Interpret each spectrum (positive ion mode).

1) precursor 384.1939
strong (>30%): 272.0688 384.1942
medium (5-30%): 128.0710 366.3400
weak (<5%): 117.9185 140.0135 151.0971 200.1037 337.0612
Tentatively Octocrylene, CCCCC(CC)COC(=O)C(C#N)=C(c1ccccc1)c1ccccc1 (C24H27NO2, [M+Na]+). RT 20.0 min.
Possible structures for C24H27NO2 [M+Na]+ (probability): Octocrylene, CCCCC(CC)COC(=O)C(C#N)=C(c1ccccc1)c1ccccc1: 0.65; none of these: 0.35

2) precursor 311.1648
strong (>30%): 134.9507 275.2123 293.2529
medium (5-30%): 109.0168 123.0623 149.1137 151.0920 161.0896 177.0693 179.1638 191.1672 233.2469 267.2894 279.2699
Composition C20H23O3+; not identified further. A better scan would help confirm this. Much of the strong signal is not assigned to this ion. RT 20.5 min.

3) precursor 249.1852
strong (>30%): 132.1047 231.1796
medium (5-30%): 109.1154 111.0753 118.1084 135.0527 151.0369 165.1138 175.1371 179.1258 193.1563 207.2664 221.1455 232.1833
Composition C16H25O2+; not identified further. A better scan would help confirm this. Much of the strong signal is not assigned to this ion. RT 20.6 min.

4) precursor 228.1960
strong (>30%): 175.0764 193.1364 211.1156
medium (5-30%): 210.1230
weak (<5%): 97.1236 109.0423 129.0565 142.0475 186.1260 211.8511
Ion formula probably C13H26NO2+. Much of the strong signal is not assigned to this ion. RT 20.7 min.

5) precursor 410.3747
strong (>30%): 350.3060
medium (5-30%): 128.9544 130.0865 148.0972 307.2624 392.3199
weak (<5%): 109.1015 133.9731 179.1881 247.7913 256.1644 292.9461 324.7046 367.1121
Fragments with one fitting formula: 148.0972 C6H14NO3+, 130.0865 C6H12NO2+. RT 20.7 min.

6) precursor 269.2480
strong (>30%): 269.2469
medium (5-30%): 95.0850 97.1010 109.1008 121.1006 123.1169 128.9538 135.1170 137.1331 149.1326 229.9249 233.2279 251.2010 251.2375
Neutral losses: H2O to 251.2375, 2 H2O to 233.2279. Fragments: 251.2375 C17H31O+, 123.1169 C9H15+, 109.1008 C8H13+, 95.0850 C7H11+. C17H33O2+; most likely C17H32O2 as [M+H]+. No structure assigned. RT 20.8 min.

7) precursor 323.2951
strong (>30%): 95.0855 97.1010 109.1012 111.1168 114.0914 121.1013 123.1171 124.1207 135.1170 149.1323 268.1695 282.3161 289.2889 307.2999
Ion formula probably C21H39O2+. RT 21.0 min.

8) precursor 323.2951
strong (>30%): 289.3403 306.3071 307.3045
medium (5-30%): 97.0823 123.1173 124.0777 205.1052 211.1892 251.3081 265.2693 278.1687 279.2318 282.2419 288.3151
Ion formula probably C21H39O2+. A better scan would help confirm this. Much of the strong signal is not assigned to this ion. RT 21.0 min.

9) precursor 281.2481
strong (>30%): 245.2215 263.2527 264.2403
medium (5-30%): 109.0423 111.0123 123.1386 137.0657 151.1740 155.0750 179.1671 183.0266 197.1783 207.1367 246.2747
Composition C18H33O2+; not identified further. A better scan would help confirm this. Much of the strong signal is not assigned to this ion. RT 21.0 min.

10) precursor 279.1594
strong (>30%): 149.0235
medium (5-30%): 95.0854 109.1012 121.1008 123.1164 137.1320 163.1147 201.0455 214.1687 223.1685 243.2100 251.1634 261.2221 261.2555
Neutral losses: CO to 251.1634. C16H23O4+; most likely C16H22O4 as [M+H]+. No structure assigned. Likely class: Benzene and substituted derivatives. RT 21.1 min.
Possible structures for C16H22O4 [M+H]+ (probability): Dibutyl phthalate, CCCCOC(=O)c1ccccc1C(=O)OCCCC: 0.13; Diisobutyl phthalate, CC(C)COC(=O)c1ccccc1C(=O)OCC(C)C: 0.03; none of these: 0.84

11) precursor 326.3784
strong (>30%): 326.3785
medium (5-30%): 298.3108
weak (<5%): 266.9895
Ion formula probably C22H48N+. A better scan would help confirm this. RT 21.2 min.

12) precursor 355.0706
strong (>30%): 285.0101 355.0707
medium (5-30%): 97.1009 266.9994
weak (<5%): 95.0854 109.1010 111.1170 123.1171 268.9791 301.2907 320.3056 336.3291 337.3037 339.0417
Reads as siloxane background ion. RT 21.2 min.

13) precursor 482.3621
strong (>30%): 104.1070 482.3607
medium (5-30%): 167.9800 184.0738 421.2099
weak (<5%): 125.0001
Likely the lipid LPC O-16:0 (C24H52NO6P, [M+H]+). RT 21.9 min.

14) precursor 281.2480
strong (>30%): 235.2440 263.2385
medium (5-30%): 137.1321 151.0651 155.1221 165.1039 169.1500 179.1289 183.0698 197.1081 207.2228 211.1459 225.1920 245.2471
Neutral losses: H2O to 263.2385. C18H33O2+; most likely C18H32O2 as [M+H]+. No structure assigned. RT 22.0 min.

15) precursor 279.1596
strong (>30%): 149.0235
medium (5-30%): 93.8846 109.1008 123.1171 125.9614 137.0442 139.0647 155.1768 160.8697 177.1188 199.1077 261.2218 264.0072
C16H23O4+; most likely C16H22O4 as [M+H]+. No structure assigned. Likely class: Benzene and substituted derivatives. A better scan would help confirm this. RT 22.1 min.
Possible structures for C16H22O4 [M+H]+ (probability): Dibutyl phthalate, CCCCOC(=O)c1ccccc1C(=O)OCCCC: 0.30; Diisobutyl phthalate, CC(C)COC(=O)c1ccccc1C(=O)OCC(C)C: 0.05; Octyl hydrogen phthalate, CCCCCCCCOC(=O)c1ccccc1C(=O)O: 0.05; none of these: 0.60

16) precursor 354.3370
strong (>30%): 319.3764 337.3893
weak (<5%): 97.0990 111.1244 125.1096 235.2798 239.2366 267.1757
Ion formula probably C22H44NO2+. Much of the strong signal is not assigned to this ion. RT 23.0 min.

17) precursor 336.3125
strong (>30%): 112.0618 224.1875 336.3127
Tentatively CC(C)(C)CC(C)(C)Nc1ncnc(NC(C)(C)CC(C)(C)C)n1 (C19H37N5, [M+H]+). Likely class: Triazines. RT 23.2 min.
Possible structures for C19H37N5 [M+H]+ (probability): CC(C)(C)CC(C)(C)Nc1ncnc(NC(C)(C)CC(C)(C)C)n1: 0.51; 2-N,4-N-bis(2-ethylhexyl)-1,3,5-triazine-2,4-diamine, CCCCC(CC)CNc1ncnc(NCC(CC)CCCC)n1: 0.06; CCC(C)(C)C(C)(C)Nc1ncnc(NC(C)(C)C(C)(C)CC)n1: 0.03; none of these: 0.40

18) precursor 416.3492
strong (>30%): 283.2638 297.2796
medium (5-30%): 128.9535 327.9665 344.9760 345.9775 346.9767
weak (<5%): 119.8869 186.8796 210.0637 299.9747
Formula candidates: C22H46N3O4+ (44% of fragment height). RT 23.3 min.

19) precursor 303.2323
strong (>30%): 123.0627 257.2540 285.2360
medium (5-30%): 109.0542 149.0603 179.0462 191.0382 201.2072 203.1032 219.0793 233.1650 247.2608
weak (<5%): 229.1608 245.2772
Composition C20H31O2+; not identified further. A better scan would help confirm this. Much of the strong signal is not assigned to this ion. RT 23.3 min.

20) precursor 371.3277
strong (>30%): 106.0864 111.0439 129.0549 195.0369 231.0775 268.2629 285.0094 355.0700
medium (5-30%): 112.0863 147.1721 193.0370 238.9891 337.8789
Ion formula probably C21H43N2O3+. RT 23.3 min.

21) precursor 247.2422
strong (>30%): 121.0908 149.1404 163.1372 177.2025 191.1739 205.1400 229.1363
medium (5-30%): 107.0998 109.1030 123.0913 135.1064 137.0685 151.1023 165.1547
Composition C18H31+; not identified further. A better scan would help confirm this. Much of the strong signal is not assigned to this ion. RT 23.4 min.

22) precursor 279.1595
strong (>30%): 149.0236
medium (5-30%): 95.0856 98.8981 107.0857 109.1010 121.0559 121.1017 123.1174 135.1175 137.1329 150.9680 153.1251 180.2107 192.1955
Main product ions: 149.0236 C8H5O3+, 135.1175 C10H15+, 123.1174 C9H15+, 121.1017 C9H13+, 109.1010 C8H13+, 95.0856 C7H11+. C16H23O4+; most likely C16H22O4 as [M+H]+. No structure assigned. Likely class: Benzene and substituted derivatives. RT 23.4 min.
Possible structures for C16H22O4 [M+H]+ (probability): Dibutyl phthalate, CCCCOC(=O)c1ccccc1C(=O)OCCCC: 0.30; Diisobutyl phthalate, CC(C)COC(=O)c1ccccc1C(=O)OCC(C)C: 0.10; MEHP, CCCCC(CC)COC(=O)c1ccccc1C(=O)O: 0.04; none of these: 0.56

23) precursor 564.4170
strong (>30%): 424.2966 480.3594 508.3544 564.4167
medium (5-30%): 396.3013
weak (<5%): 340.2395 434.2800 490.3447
Neutral losses: C4H8 to 508.3544. Ion formula probably C35H54N3O3+. RT 23.6 min.

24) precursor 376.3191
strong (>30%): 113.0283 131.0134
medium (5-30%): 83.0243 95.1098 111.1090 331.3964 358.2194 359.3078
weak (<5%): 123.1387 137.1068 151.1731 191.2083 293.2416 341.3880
Composition C22H43NNaO2+; not identified further. Another ion of the same compound would help confirm this. RT 23.7 min.

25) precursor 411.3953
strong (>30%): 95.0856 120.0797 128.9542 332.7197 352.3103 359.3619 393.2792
Ion formula probably C25H51N2O2+. A better scan would help confirm this. RT 23.7 min.

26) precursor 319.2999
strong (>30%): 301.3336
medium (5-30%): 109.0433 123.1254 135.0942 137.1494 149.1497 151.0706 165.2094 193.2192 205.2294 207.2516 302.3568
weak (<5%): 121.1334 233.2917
Composition C22H39O+; not identified further. A better scan would help confirm this. Much of the strong signal is not assigned to this ion. RT 23.8 min.

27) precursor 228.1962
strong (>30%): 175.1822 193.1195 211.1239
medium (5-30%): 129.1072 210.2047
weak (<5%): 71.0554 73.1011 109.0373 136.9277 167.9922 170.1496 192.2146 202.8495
Ion formula probably C13H26NO2+. Much of the strong signal is not assigned to this ion. RT 24.0 min.

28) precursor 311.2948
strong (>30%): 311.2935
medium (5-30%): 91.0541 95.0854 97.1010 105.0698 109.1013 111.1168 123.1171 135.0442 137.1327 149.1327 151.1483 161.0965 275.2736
Neutral losses: 2 H2O to 275.2736. Fragments: 123.1171 C9H15+, 109.1013 C8H13+, 105.0698 C8H9+, 95.0854 C7H11+. C20H39O2+; most likely C20H38O2 as [M+H]+. No structure assigned. RT 24.0 min.

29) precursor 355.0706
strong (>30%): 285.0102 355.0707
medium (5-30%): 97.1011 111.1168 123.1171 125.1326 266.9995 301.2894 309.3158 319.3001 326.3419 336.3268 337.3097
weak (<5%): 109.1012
Reads as siloxane background ion. A better scan would help confirm this. RT 24.2 min.

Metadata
Organism or sample type: Homo sapiens
Instrument: LTQ Orbitrap Velos
Time: 48 h
Treatment: icMERS-CoV infection
Method: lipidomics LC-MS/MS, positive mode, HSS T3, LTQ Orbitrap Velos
Material: primary lung fibroblasts
Title: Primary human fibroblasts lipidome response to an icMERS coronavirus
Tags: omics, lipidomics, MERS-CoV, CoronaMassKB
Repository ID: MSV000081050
